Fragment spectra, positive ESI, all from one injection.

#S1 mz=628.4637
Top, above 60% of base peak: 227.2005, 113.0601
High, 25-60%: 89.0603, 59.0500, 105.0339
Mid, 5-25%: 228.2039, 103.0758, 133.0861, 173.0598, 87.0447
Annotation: Small ions: 113.0601 C6H9O2+, 103.0758 C5H11O2+, 89.0603 C4H9O2+, 87.0447 C4H7O2+, 59.0500 C3H7O+. It comes off at 21.3 min.

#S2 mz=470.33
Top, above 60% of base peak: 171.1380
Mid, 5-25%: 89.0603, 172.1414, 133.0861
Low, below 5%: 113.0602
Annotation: Small ions: 89.0603 C4H9O2+. It comes off at 21.3 min.

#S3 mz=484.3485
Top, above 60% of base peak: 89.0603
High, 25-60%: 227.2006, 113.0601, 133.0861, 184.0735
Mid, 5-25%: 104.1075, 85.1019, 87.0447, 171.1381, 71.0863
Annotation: Small ions: 113.0601 C6H9O2+, 104.1075 C5H14NO+, 89.0603 C4H9O2+, 87.0447 C4H7O2+, 85.1019 C6H13+, 71.0863 C5H11+. It comes off at 21.2 min.

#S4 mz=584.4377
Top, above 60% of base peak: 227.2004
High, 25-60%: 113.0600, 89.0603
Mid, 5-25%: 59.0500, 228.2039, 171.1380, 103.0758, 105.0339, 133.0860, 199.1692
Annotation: Small ions: 113.0600 C6H9O2+, 103.0758 C5H11O2+, 89.0603 C4H9O2+, 59.0500 C3H7O+. It comes off at 21.3 min.

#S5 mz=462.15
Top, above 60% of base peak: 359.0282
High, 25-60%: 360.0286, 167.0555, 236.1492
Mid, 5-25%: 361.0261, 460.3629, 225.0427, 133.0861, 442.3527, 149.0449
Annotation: Reads as siloxane background ion. (p = 0.95). It comes off at 21.3 min.

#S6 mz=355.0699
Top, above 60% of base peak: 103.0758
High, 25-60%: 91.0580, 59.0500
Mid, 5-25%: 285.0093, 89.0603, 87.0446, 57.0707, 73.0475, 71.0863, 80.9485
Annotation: Small ions: 103.0758 C5H11O2+, 89.0603 C4H9O2+, 87.0446 C4H7O2+, 71.0863 C5H11+, 59.0500 C3H7O+, 57.0707 C4H9+. It comes off at 21.2 min.

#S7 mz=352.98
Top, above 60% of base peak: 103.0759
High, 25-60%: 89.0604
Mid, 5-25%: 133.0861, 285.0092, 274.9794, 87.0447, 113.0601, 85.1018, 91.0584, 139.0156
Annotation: Small ions: 113.0601 C6H9O2+, 103.0759 C5H11O2+, 89.0604 C4H9O2+, 87.0447 C4H7O2+, 85.1018 C6H13+. It comes off at 21.2 min.

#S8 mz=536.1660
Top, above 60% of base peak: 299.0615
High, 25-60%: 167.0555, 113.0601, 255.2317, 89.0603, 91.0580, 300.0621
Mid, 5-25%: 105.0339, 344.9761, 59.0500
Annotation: Small ions: 113.0601 C6H9O2+, 89.0603 C4H9O2+, 59.0500 C3H7O+. It comes off at 21.3 min.

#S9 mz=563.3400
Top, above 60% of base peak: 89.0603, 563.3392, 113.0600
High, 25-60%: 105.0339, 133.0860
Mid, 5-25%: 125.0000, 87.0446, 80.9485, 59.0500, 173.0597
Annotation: Small ions: 113.0600 C6H9O2+, 89.0603 C4H9O2+, 87.0446 C4H7O2+, 59.0500 C3H7O+. It comes off at 21.2 min.

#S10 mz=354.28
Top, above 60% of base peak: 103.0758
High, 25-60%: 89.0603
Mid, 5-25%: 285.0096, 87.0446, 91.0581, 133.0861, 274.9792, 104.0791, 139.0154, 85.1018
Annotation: Small ions: 103.0758 C5H11O2+, 89.0603 C4H9O2+, 87.0446 C4H7O2+, 85.1018 C6H13+. It comes off at 21.3 min.

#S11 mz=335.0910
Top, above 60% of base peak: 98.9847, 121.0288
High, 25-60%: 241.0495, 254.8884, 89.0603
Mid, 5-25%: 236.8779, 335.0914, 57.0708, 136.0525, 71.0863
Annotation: Small ions: 89.0603 C4H9O2+, 71.0863 C5H11+. It comes off at 21.2 min.

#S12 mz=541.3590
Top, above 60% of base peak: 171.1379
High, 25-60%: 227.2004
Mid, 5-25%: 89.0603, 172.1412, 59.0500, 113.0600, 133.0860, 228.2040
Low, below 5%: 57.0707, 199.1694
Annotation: Small ions: 113.0600 C6H9O2+, 89.0603 C4H9O2+, 59.0500 C3H7O+. It comes off at 21.2 min.

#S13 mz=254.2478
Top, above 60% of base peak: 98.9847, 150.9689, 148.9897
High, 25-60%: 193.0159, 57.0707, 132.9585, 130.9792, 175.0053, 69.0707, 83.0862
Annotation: Small ions: 83.0862 C6H11+, 69.0707 C5H9+. It comes off at 21.2 min.

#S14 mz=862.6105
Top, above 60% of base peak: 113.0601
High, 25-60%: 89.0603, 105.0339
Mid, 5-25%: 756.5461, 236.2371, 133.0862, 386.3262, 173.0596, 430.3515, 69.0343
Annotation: Small ions: 113.0601 C6H9O2+, 89.0603 C4H9O2+, 69.0343 C4H5O+. It comes off at 21.3 min.

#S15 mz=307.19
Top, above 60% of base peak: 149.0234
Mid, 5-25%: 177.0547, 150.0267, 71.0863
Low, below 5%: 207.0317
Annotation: Small ions: 71.0863 C5H11+. It comes off at 21.3 min.

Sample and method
Sample origin: Entotheonella (enriched from Theonella swinhoei)
Instrument: Q Exactive
Study design: Extracts of the marine sponge Theonella swinhoei (yellow chemotype) were compared with extracts of Entotheonella-enriched cell fractions obtained by differential centrifugation. The aim was to show which sponge natural products are associated with the Entotheonella symbiont.
Dataset: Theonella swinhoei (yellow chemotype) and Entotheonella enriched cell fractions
